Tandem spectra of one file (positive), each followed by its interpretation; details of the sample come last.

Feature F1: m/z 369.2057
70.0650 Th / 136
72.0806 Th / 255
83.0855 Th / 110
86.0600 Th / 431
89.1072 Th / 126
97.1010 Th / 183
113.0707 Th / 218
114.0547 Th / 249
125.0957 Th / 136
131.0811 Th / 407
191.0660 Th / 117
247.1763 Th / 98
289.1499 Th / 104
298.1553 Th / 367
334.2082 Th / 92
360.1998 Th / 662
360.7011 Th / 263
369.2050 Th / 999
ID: Small ions: 114.0547 C5H8NO2+, 113.0707 C5H9N2O+, 97.1010 C7H13+, 89.1072 C4H13N2+, 86.0600 C4H8NO+, 83.0855 C6H11+, 72.0806 C4H10N+, 70.0650 C4H8N+. RT = 202 s

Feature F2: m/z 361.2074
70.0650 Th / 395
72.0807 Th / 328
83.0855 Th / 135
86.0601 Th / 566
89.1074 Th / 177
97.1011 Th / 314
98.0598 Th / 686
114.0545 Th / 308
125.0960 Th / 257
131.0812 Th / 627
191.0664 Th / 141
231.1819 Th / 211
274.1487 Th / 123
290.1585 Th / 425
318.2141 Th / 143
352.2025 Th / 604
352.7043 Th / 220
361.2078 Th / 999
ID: Tentative composition C15H29N4O6+. The call may need more than this one scan. Confidence 0.81. RT = 202 s.
Assigned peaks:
361.2078 = precursor
231.1819 = C10H23N4O2+ (C5H6O4 lost)
191.0664 = C6H11N2O5+ (C9H18N2O lost)
125.0960 = C8H13O+
114.0545 = C5H8NO2+
98.0598 = C5H8NO+
97.1011 = C7H13+
89.1074 = C4H13N2+
86.0601 = C4H8NO+
83.0855 = C6H11+
72.0807 = C4H10N+
70.0650 = C4H8N+
Candidates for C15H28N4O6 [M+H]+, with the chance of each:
0.17 Ile-Gln-Thr, CCC(C)C(N)C(=O)NC(CCC(N)=O)C(=O)NC(C(=O)O)C(C)O
0.05 Leu-Gln-Thr, CC(C)CC(N)C(=O)NC(CCC(N)=O)C(=O)NC(C(=O)O)C(C)O
0.78 other

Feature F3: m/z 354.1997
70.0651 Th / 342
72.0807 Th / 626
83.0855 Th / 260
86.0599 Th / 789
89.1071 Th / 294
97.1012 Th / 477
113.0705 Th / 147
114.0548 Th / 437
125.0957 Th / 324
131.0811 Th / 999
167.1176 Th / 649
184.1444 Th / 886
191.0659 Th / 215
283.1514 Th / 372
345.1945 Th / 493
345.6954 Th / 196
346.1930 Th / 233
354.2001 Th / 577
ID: Small ions: 114.0548 C5H8NO2+, 113.0705 C5H9N2O+, 97.1012 C7H13+, 89.1071 C4H13N2+, 86.0599 C4H8NO+, 83.0855 C6H11+, 72.0807 C4H10N+, 70.0651 C4H8N+. RT = 202 s

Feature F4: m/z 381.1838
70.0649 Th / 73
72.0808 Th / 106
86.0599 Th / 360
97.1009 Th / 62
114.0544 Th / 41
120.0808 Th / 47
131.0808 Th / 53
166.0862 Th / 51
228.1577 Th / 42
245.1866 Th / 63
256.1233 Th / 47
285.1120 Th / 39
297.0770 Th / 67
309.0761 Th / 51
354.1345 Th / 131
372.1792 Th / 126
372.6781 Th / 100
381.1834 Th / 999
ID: Small ions: 120.0808 C8H10N+, 114.0544 C5H8NO2+, 97.1009 C7H13+, 86.0599 C4H8NO+, 72.0808 C4H10N+, 70.0649 C4H8N+. RT = 202 s

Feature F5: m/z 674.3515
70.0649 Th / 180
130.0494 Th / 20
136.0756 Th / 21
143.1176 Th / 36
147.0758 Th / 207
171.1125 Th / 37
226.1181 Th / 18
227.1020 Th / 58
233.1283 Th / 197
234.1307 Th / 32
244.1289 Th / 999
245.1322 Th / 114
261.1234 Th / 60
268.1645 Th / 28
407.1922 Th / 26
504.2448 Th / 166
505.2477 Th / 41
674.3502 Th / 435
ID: Tentatively CC(N)C(=O)NC(C(=O)N1CCCC1C(=O)NC(Cc1ccc(O)cc1)C(=O)N1CCCC1C(=O)NC(CCC(N)=O)C(=O)O)C(C)C or a related isomer (C32H47N7O9, [M+H]+). Likely class: Carboxylic acids and derivatives. Confidence 0.55. RT = 203 s.
Assigned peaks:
674.3502 = precursor
504.2448 = C24H34N5O7+ (C8H14N2O2 lost)
261.1234 = C14H17N2O3+
244.1289 = C10H18N3O4+
233.1283 = C13H17N2O2+
227.1020 = C10H15N2O4+
147.0758 = C5H11N2O3+
70.0649 = C4H8N+
Candidates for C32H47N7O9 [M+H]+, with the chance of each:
0.55 CC(N)C(=O)NC(C(=O)N1CCCC1C(=O)NC(Cc1ccc(O)cc1)C(=O)N1CCCC1C(=O)NC(CCC(N)=O)C(=O)O)C(C)C
0.45 other

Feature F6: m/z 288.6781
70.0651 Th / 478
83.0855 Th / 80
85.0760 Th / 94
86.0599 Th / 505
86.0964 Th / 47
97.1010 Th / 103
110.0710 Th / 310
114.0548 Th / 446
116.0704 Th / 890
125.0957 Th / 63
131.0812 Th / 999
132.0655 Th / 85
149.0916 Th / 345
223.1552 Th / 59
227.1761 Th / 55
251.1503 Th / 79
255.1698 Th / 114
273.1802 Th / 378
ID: Small ions: 86.0599 C4H8NO+, 85.0760 C4H9N2+, 83.0855 C6H11+, 70.0651 C4H8N+. RT = 204 s

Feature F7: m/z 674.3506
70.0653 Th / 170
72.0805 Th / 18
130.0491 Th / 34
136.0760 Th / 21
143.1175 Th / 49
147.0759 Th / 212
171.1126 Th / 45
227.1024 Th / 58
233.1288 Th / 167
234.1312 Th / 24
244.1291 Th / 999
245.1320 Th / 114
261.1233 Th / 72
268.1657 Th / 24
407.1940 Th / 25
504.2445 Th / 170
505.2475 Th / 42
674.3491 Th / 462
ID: Tentatively CC(N)C(=O)NC(C(=O)N1CCCC1C(=O)NC(Cc1ccc(O)cc1)C(=O)N1CCCC1C(=O)NC(CCC(N)=O)C(=O)O)C(C)C or a related isomer (C32H47N7O9, [M+H]+). Likely class: Carboxylic acids and derivatives. Confidence 0.55. RT = 205 s.
Assigned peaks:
674.3491 = precursor
261.1233 = C14H17N2O3+
233.1288 = C13H17N2O2+
227.1024 = C10H15N2O4+
171.1126 = C8H15N2O2+
147.0759 = C5H11N2O3+
143.1175 = C7H15N2O+
70.0653 = C4H8N+
Candidates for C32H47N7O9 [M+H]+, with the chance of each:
0.55 CC(N)C(=O)NC(C(=O)N1CCCC1C(=O)NC(Cc1ccc(O)cc1)C(=O)N1CCCC1C(=O)NC(CCC(N)=O)C(=O)O)C(C)C
0.45 other

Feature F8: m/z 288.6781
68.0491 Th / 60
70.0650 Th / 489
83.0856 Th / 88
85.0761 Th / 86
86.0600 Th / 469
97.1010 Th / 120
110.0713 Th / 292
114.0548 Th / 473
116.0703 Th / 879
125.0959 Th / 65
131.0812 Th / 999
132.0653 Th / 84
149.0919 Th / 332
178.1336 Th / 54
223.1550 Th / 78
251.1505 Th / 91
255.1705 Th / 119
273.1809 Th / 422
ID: Small ions: 86.0600 C4H8NO+, 85.0761 C4H9N2+, 83.0856 C6H11+, 70.0650 C4H8N+, 68.0491 C4H6N+. RT = 205 s

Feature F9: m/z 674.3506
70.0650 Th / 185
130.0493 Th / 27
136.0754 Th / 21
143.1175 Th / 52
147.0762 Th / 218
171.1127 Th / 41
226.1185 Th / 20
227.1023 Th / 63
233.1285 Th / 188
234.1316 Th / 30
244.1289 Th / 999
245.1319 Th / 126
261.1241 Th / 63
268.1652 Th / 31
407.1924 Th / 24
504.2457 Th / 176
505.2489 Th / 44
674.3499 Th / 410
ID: Tentatively CC(N)C(=O)NC(C(=O)N1CCCC1C(=O)NC(Cc1ccc(O)cc1)C(=O)N1CCCC1C(=O)NC(CCC(N)=O)C(=O)O)C(C)C or a related isomer (C32H47N7O9, [M+H]+). Likely class: Carboxylic acids and derivatives. Confidence 0.55. RT = 206 s.
Assigned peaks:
674.3499 = precursor
504.2457 = C24H34N5O7+ (C8H14N2O2 lost)
261.1241 = C14H17N2O3+
233.1285 = C13H17N2O2+
227.1023 = C10H15N2O4+
171.1127 = C8H15N2O2+
147.0762 = C5H11N2O3+
143.1175 = C7H15N2O+
70.0650 = C4H8N+
Candidates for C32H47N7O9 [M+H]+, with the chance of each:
0.55 CC(N)C(=O)NC(C(=O)N1CCCC1C(=O)NC(Cc1ccc(O)cc1)C(=O)N1CCCC1C(=O)NC(CCC(N)=O)C(=O)O)C(C)C
0.45 other

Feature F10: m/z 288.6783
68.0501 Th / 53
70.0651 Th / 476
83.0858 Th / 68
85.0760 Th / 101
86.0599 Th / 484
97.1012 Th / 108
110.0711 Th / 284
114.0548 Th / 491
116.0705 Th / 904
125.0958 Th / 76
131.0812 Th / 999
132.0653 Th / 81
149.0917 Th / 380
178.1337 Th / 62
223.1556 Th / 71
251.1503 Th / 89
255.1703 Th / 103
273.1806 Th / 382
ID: Small ions: 86.0599 C4H8NO+, 85.0760 C4H9N2+, 83.0858 C6H11+, 70.0651 C4H8N+, 68.0501 C4H6N+. RT = 206 s

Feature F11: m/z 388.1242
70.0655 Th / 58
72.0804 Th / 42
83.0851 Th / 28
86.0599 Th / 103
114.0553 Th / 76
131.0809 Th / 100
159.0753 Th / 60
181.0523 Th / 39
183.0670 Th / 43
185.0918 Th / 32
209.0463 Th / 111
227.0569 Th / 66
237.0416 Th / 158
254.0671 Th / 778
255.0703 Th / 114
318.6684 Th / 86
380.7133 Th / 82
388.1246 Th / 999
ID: Likely formula C17H17N5O6 ([M+H]+, ion C17H18N5O6+). Likely class: Pteridines and derivatives. Confidence 0.72. RT = 207 s.
Assigned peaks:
388.1246 = precursor
227.0569 = C11H7N4O2+ (C6H11NO4 lost)
185.0918 = C8H13N2O3+
183.0670 = C10H7N4+
114.0553 = C5H8NO2+
86.0599 = C4H8NO+
72.0804 = C4H10N+
70.0655 = C4H8N+
Candidates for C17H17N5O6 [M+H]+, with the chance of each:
0.13 Cc1cc2nc3c(=O)[nH]c(=O)nc-3n(CC(O)C(O)C(O)CO)c2cc1C#N
0.87 other

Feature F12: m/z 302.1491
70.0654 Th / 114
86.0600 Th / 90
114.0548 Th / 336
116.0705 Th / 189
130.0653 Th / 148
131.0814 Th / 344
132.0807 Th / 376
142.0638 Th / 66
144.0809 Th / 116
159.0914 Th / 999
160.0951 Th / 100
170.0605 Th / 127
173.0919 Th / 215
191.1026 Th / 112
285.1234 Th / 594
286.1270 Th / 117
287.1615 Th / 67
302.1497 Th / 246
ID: [M+H]+ of C16H19N3O3; probably trp-pro, NC(Cc1c[nH]c2ccccc12)C(=O)N1CCCC1C(=O)O or a near isomer. Likely class: Carboxylic acids and derivatives. Confidence 0.81. RT = 207 s.
Assigned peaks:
302.1497 = precursor
285.1234 = C16H17N2O3+ (NH3 lost)
173.0919 = C7H13N2O3+ (C9H7N lost)
170.0605 = C11H8NO+ (C5H12N2O2 lost)
159.0914 = C10H11N2+ (C6H9NO3 lost)
144.0809 = C10H10N+ (C6H10N2O3 lost)
132.0807 = C9H10N+ (C7H10N2O3 lost)
130.0653 = C9H8N+ (C7H12N2O3 lost)
116.0705 = C5H10NO2+ (C11H10N2O lost)
114.0548 = C5H8NO2+ (C11H12N2O lost)
86.0600 = C4H8NO+
70.0654 = C4H8N+
Candidates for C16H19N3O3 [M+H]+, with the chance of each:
0.81 trp-pro, NC(Cc1c[nH]c2ccccc12)C(=O)N1CCCC1C(=O)O
0.19 other

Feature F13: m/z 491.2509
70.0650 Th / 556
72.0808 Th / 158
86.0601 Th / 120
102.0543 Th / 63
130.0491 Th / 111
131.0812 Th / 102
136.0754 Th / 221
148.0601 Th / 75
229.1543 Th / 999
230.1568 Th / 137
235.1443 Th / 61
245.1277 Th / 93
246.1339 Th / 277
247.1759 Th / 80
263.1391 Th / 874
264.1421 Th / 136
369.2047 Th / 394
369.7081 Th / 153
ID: Tentatively CCC(C)C(NC(=O)C(N)CC(=O)O)C(=O)N1CCCC1C(=O)NC(Cc1ccccc1)C(=O)O or a related isomer (C24H34N4O7, [M+H]+). Confidence 0.52. RT = 207 s.
Assigned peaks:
263.1391 = C14H19N2O3+
247.1759 = C10H23N4O3+
246.1339 = C11H20NO5+
245.1277 = C14H17N2O2+
235.1443 = C13H19N2O2+
229.1543 = C11H21N2O3+
148.0601 = C5H10NO4+
136.0754 = C8H10NO+
130.0491 = C5H8NO3+
102.0543 = C4H8NO2+
86.0601 = C4H8NO+
72.0808 = C4H10N+
70.0650 = C4H8N+
Candidates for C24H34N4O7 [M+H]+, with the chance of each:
0.10 CC(C)C(NC(=O)C(N)CCC(=O)O)C(=O)N1CCCC1C(=O)NC(Cc1ccccc1)C(=O)O (in silico)
0.05 CCC(C)C(NC(=O)C(N)CC(=O)O)C(=O)N1CCCC1C(=O)NC(Cc1ccccc1)C(=O)O
0.04 CC(C)C(N)C(=O)NC(CCC(=O)O)C(=O)N1CCCC1C(=O)NC(Cc1ccccc1)C(=O)O (in silico)
0.81 other

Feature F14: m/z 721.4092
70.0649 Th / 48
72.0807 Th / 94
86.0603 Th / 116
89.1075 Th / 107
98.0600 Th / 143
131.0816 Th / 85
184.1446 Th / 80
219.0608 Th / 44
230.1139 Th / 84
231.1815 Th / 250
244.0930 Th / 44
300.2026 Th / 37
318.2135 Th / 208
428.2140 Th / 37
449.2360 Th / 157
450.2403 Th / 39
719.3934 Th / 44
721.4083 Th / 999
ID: Small ions: 89.1075 C4H13N2+, 86.0603 C4H8NO+, 72.0807 C4H10N+, 70.0649 C4H8N+. RT = 208 s

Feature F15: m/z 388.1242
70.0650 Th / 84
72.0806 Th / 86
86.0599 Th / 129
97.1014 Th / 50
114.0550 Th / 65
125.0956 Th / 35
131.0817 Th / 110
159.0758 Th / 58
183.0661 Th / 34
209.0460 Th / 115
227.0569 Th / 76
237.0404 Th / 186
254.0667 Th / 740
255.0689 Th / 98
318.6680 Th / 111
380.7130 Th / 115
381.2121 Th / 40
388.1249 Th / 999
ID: Likely formula C17H17N5O6 ([M+H]+, ion C17H18N5O6+). Likely class: Pteridines and derivatives. Confidence 0.72. RT = 208 s.
Assigned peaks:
388.1249 = precursor
227.0569 = C11H7N4O2+ (C6H11NO4 lost)
159.0758 = C6H11N2O3+
125.0956 = C8H13O+
114.0550 = C5H8NO2+
97.1014 = C7H13+
86.0599 = C4H8NO+
72.0806 = C4H10N+
70.0650 = C4H8N+
Candidates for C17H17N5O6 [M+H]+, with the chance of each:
0.13 Cc1cc2nc3c(=O)[nH]c(=O)nc-3n(CC(O)C(O)C(O)CO)c2cc1C#N
0.87 other

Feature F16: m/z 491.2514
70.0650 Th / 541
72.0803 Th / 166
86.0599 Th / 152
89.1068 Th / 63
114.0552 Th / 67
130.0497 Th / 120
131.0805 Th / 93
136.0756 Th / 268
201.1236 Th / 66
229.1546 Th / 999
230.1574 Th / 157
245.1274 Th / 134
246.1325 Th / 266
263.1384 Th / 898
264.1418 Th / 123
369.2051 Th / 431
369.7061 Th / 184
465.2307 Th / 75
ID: Tentatively CCC(C)C(NC(=O)C(N)CC(=O)O)C(=O)N1CCCC1C(=O)NC(Cc1ccccc1)C(=O)O or a related isomer (C24H34N4O7, [M+H]+). Confidence 0.52. RT = 208 s.
Assigned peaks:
263.1384 = C14H19N2O3+
245.1274 = C14H17N2O2+
229.1546 = C11H21N2O3+
201.1236 = C9H17N2O3+
136.0756 = C8H10NO+
130.0497 = C5H8NO3+
114.0552 = C5H8NO2+
89.1068 = C4H13N2+
86.0599 = C4H8NO+
72.0803 = C4H10N+
70.0650 = C4H8N+
Candidates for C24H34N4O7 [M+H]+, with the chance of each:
0.10 CC(C)C(NC(=O)C(N)CCC(=O)O)C(=O)N1CCCC1C(=O)NC(Cc1ccccc1)C(=O)O (in silico)
0.05 CCC(C)C(NC(=O)C(N)CC(=O)O)C(=O)N1CCCC1C(=O)NC(Cc1ccccc1)C(=O)O
0.04 CC(C)C(N)C(=O)NC(CCC(=O)O)C(=O)N1CCCC1C(=O)NC(Cc1ccccc1)C(=O)O (in silico)
0.81 other

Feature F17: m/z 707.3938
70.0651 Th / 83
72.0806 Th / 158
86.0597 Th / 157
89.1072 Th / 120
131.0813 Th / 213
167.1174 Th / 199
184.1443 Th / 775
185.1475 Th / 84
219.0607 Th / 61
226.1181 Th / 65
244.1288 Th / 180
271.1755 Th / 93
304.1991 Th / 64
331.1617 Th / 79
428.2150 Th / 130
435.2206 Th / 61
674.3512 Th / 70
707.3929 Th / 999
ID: Small ions: 89.1072 C4H13N2+, 86.0597 C4H8NO+, 72.0806 C4H10N+, 70.0651 C4H8N+. RT = 208 s

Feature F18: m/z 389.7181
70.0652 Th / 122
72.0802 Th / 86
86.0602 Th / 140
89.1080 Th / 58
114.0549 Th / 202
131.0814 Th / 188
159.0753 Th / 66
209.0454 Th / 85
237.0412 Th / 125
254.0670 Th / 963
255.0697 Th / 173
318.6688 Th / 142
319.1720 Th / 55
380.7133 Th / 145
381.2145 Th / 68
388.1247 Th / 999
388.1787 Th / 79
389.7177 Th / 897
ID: Small ions: 114.0549 C5H8NO2+, 89.1080 C4H13N2+, 86.0602 C4H8NO+, 72.0802 C4H10N+, 70.0652 C4H8N+. RT = 209 s

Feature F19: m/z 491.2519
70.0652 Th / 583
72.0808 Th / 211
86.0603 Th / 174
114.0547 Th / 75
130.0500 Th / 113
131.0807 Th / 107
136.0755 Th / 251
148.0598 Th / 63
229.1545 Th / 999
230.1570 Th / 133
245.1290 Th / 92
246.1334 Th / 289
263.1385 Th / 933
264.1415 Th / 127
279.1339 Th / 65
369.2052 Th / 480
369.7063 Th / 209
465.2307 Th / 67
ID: Tentatively CCC(C)C(NC(=O)C(N)CC(=O)O)C(=O)N1CCCC1C(=O)NC(Cc1ccccc1)C(=O)O or a related isomer (C24H34N4O7, [M+H]+). Confidence 0.51. RT = 209 s.
Assigned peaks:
279.1339 = C14H19N2O4+
263.1385 = C14H19N2O3+
246.1334 = C11H20NO5+
245.1290 = C14H17N2O2+
229.1545 = C11H21N2O3+
148.0598 = C5H10NO4+
136.0755 = C8H10NO+
130.0500 = C5H8NO3+
114.0547 = C5H8NO2+
86.0603 = C4H8NO+
72.0808 = C4H10N+
70.0652 = C4H8N+
Candidates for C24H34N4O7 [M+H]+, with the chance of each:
0.10 CC(C)C(NC(=O)C(N)CCC(=O)O)C(=O)N1CCCC1C(=O)NC(Cc1ccccc1)C(=O)O (in silico)
0.05 CCC(C)C(NC(=O)C(N)CC(=O)O)C(=O)N1CCCC1C(=O)NC(Cc1ccccc1)C(=O)O
0.04 CC(C)C(N)C(=O)NC(CCC(=O)O)C(=O)N1CCCC1C(=O)NC(Cc1ccccc1)C(=O)O (in silico)
0.81 other

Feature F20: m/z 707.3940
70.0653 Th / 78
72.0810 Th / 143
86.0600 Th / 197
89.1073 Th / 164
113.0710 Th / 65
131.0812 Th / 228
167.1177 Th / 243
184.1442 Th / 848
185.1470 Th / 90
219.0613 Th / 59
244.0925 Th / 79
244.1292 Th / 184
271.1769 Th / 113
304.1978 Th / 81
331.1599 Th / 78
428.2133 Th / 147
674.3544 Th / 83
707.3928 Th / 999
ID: Tentative composition C34H55N6O10+. The call may need more than this one scan. Confidence 0.51. RT = 210 s.
Assigned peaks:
707.3928 = precursor
428.2133 = C18H30N5O7+
304.1978 = C12H26N5O4+
271.1769 = C12H23N4O3+
244.1292 = C10H18N3O4+
244.0925 = C9H14N3O5+
184.1442 = C9H18N3O+
167.1177 = C9H15N2O+
113.0710 = C5H9N2O+
89.1073 = C4H13N2+
86.0600 = C4H8NO+
72.0810 = C4H10N+
70.0653 = C4H8N+

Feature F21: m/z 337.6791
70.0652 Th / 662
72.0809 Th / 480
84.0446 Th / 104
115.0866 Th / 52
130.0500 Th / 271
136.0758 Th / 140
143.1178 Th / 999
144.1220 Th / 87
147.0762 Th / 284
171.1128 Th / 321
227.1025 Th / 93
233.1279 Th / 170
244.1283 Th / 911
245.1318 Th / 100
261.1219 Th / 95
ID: Small ions: 130.0500 C5H8NO3+, 115.0866 C5H11N2O+, 84.0446 C4H6NO+, 72.0809 C4H10N+, 70.0652 C4H8N+. RT = 210 s

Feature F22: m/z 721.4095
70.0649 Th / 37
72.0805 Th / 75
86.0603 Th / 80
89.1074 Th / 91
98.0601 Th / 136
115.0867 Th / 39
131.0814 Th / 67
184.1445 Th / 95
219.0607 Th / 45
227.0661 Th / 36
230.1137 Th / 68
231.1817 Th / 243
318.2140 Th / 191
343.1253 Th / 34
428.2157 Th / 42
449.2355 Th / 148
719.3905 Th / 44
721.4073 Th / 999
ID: Small ions: 115.0867 C5H11N2O+, 89.1074 C4H13N2+, 86.0603 C4H8NO+, 72.0805 C4H10N+, 70.0649 C4H8N+. RT = 210 s

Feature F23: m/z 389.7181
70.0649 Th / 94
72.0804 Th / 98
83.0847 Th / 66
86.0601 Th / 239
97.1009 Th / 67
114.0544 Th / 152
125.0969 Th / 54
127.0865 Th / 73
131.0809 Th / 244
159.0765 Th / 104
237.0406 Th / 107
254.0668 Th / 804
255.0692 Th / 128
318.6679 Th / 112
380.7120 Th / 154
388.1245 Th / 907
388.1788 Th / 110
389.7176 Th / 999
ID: Small ions: 125.0969 C8H13O+, 114.0544 C5H8NO2+, 97.1009 C7H13+, 86.0601 C4H8NO+, 83.0847 C6H11+, 72.0804 C4H10N+, 70.0649 C4H8N+. RT = 211 s

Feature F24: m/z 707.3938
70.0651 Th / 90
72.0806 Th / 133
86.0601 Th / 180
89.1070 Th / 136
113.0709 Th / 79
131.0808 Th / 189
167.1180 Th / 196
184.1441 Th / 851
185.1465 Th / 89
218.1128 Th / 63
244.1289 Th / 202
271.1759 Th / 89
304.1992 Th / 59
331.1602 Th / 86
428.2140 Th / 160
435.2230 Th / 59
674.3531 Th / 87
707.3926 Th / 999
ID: Small ions: 113.0709 C5H9N2O+, 89.1070 C4H13N2+, 86.0601 C4H8NO+, 72.0806 C4H10N+, 70.0651 C4H8N+. RT = 211 s

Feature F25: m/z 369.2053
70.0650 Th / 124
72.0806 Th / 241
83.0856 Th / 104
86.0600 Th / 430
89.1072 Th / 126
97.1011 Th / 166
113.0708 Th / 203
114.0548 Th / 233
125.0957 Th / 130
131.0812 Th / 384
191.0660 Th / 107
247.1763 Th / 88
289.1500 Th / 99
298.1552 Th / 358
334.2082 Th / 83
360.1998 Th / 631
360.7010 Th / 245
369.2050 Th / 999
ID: Small ions: 114.0548 C5H8NO2+, 113.0708 C5H9N2O+, 97.1011 C7H13+, 89.1072 C4H13N2+, 86.0600 C4H8NO+, 83.0856 C6H11+, 72.0806 C4H10N+, 70.0650 C4H8N+. RT = 214 s

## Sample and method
Sample origin: Burkholderia cenocepacia
MS platform: impact II
Preparation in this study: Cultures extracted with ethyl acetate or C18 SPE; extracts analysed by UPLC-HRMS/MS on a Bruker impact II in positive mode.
Method: positive mode, impact II
Medium: M9 minimal medium
Genotype: wild type
Extract: C18 SPE
Strain: K56-2
Project: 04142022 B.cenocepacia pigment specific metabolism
